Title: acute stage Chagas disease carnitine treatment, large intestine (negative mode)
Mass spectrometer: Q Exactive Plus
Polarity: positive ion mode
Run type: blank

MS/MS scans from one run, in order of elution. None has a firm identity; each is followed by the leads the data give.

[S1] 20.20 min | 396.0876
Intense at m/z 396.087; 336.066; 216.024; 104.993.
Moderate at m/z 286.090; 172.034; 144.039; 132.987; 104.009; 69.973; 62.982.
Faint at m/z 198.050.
Mass differences fit C2H4O2 to 336.066, C6H12O6 to 216.024. Formula: undetermined. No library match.

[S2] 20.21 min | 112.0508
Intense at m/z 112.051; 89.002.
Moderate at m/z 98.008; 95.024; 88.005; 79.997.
Ion formula probably C4H6N3O+. Some main peaks are unassigned, so the spectrum may be mixed.

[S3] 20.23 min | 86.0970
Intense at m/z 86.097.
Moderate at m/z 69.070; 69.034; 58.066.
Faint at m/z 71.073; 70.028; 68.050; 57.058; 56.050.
Mass differences fit NH3 to 69.070, C2H4 to 58.066. Formula: undetermined. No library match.

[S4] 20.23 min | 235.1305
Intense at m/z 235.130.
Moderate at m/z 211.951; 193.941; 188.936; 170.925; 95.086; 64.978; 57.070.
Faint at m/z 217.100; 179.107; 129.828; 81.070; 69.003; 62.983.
Ion formula probably C12H20NaO3+. The call may need more than this one scan.

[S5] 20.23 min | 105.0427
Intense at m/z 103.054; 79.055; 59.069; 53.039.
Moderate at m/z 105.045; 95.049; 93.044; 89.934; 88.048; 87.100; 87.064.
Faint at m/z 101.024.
Formula: undetermined. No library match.

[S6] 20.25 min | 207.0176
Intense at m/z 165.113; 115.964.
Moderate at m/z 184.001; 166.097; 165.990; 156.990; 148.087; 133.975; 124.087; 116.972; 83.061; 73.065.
By mass alone: 83.061 C4H7N2+. Formula: undetermined. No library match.

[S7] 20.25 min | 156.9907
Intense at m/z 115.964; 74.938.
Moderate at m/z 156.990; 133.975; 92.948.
Reads as inorganic or metal-containing ion. (p = 0.80)

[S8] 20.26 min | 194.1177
Intense at m/z 194.117 [C11H16NO2+ precursor]; 135.044 [C8H7O2+ (loss of C3H9N)].
Moderate at m/z 107.049 [C7H7O+ (loss of C4H9NO)]; 58.066 [C3H8N+].
Tentatively (4-carboxyphenyl)methyl-trimethylazanium, C[N+](C)(C)Cc1ccc(C(=O)O)cc1 (C11H16NO2, [M]+). (p = 0.58).
Chance of each structure for C11H16NO2 [M]+: 0.58 (4-carboxyphenyl)methyl-trimethylazanium, C[N+](C)(C)Cc1ccc(C(=O)O)cc1 | 0.06 (3-carboxyphenyl)methyl-trimethylazanium, C[N+](C)(C)Cc1cccc(C(=O)O)c1 | 0.36 other

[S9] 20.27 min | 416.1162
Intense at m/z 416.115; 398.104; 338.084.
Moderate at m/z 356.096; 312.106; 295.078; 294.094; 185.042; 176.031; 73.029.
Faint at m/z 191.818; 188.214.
Likely formula C15H23NO11 ([M+Na]+, ion C15H23NNaO11+).

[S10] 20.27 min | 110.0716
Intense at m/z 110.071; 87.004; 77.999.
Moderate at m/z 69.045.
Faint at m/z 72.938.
Likely formula C5H7N3 ([M+H]+, ion C5H8N3+). Some main peaks are unassigned, so the spectrum may be mixed.

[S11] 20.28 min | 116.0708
Intense at m/z 74.097; 70.066 [C4H8N+ pyrrolinium (proline/pyrrolidine immonium)].
Moderate at m/z 116.071 [C5H10NO2+ precursor]; 74.938.
Faint at m/z 92.948.
Likely Proline, O=C(O)C1CCCN1 (C5H9NO2, [M+H]+). Likely class: Carboxylic acids and derivatives. (p = 0.81).
Chance of each structure for C5H9NO2 [M+H]+: 0.81 Proline, O=C(O)C1CCCN1 | 0.03 2-(prop-1-enylamino)acetic acid, CC=CNCC(=O)O | 0.16 other

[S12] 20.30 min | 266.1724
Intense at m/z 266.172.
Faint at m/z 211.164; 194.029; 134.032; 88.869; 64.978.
Ion formula C13H25NNaO3+; adduct and structure open. Another ion of the same compound would help confirm this.

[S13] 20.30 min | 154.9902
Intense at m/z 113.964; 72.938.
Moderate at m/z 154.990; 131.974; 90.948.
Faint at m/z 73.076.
Reads as inorganic or metal-containing ion. (p = 0.80)

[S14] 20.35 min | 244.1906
Intense at m/z 226.179 [C13H24NO2+ (loss of H2O)]; 112.051; 107.967; 72.081 [C4H10N+].
Moderate at m/z 244.190 [C13H26NO3+ precursor]; 180.174 [C12H22N+ (loss of CH2O2 + H2O)]; 176.065; 132.102 [C6H14NO2+]; 83.086 [C6H11+]; 81.070 [C6H9+]; 69.070 [C5H9+]; 67.055 [C5H7+]; 64.978; 55.055 [C4H7+].
Ion formula C13H26NO3+; adduct and structure open. (p = 1.00)

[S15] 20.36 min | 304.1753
Intense at m/z 113.060 [C6H9O2+ from *CCOC(=O)C(=C)C].
Moderate at m/z 215.127 [C11H19O4+ (loss of C3H7NO2)]; 91.055 [C7H7+]; 69.034 [C4H5O+ from *C(=O)C(=C)C].
Likely C=C(C)C(=O)OCCOCCOCCOC(=O)C(=C)C (C14H22O6, [M+NH4]+). (p = 0.74).
Chance of each structure for C14H22O6 [M+NH4]+: 0.74 C=C(C)C(=O)OCCOCCOCCOC(=O)C(=C)C | 0.26 other

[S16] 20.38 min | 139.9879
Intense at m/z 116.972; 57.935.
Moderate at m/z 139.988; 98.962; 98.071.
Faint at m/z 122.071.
Reads as inorganic or metal-containing ion. A better scan would help confirm this. (p = 0.78)

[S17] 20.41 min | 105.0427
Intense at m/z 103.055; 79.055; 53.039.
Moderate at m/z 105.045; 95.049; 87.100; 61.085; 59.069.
Formula: undetermined. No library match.

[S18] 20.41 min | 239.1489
Intense at m/z 133.086 [C6H13O3+]; 89.060 [C4H9O2+].
Moderate at m/z 239.147 [C10H23O6+ precursor]; 192.912; 174.901; 95.086 [C7H11+]; 90.977; 81.070 [C6H9+]; 71.086 [C5H11+]; 67.055 [C5H7+]; 62.982; 57.070 [C4H9+].
Faint at m/z 109.101 [C8H13+]; 64.978.
Likely pentaethylene glycol, OCCOCCOCCOCCOCCO or a close isomer (C10H22O6, [M+H]+). Likely class: Organooxygen compounds. (p = 0.80).
Chance of each structure for C10H22O6 [M+H]+: 0.43 pentaethylene glycol, OCCOCCOCCOCCOCCO | 0.57 other

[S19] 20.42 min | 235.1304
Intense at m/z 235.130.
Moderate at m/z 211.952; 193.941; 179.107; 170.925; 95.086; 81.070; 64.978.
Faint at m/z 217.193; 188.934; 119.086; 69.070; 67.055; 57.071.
Ion formula probably C12H20NaO3+. The call may need more than this one scan.

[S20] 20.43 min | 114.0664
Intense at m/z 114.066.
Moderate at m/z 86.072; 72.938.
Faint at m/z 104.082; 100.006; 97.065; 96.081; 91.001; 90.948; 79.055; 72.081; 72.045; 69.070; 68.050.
Tentatively Creatinine, CN1CC(=O)NC1=N or a related isomer (C4H7N3O, [M+H]+).

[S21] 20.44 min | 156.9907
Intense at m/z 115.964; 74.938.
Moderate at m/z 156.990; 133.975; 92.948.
Reads as inorganic or metal-containing ion. (p = 0.80)

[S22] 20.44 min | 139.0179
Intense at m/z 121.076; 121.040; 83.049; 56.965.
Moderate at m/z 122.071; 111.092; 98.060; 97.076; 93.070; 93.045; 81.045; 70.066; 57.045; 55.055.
Formula: undetermined. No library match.

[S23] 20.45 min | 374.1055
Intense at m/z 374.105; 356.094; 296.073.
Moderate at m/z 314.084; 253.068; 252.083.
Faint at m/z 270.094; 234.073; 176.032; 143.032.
Likely formula C13H21NO10 ([M+Na]+, ion C13H21NNaO10+).

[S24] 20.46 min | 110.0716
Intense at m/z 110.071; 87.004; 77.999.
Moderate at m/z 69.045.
Likely formula C5H7N3 ([M+H]+, ion C5H8N3+). Some main peaks are unassigned, so the spectrum may be mixed.

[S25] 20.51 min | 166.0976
Intense at m/z 124.087 [C6H10N3+ (loss of C2H2O)].
Moderate at m/z 166.097 [C8H12N3O+ precursor]; 142.967; 125.071 [C6H9N2O+ (loss of C2H3N)]; 120.081.
Likely formula C8H11N3O ([M+H]+, ion C8H12N3O+). Likely class: Organonitrogen compounds. (p = 0.87)

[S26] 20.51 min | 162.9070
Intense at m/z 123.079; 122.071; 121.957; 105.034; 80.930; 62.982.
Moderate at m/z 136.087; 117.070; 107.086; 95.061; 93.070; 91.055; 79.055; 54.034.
Formula: undetermined. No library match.

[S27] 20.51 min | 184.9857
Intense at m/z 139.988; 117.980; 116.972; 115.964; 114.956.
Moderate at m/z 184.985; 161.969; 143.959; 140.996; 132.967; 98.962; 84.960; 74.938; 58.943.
Reads as inorganic or metal-containing ion. (p = 0.80)

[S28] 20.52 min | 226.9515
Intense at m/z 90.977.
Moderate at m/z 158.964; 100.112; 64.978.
Probably not a sample metabolite as such: salt cluster ion, C3H3O6Na4+. (p = 0.97)

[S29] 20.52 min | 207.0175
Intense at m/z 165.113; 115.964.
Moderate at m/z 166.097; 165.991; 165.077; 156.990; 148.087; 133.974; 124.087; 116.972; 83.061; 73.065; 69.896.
By mass alone: 83.061 C4H7N2+. Formula: undetermined. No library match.
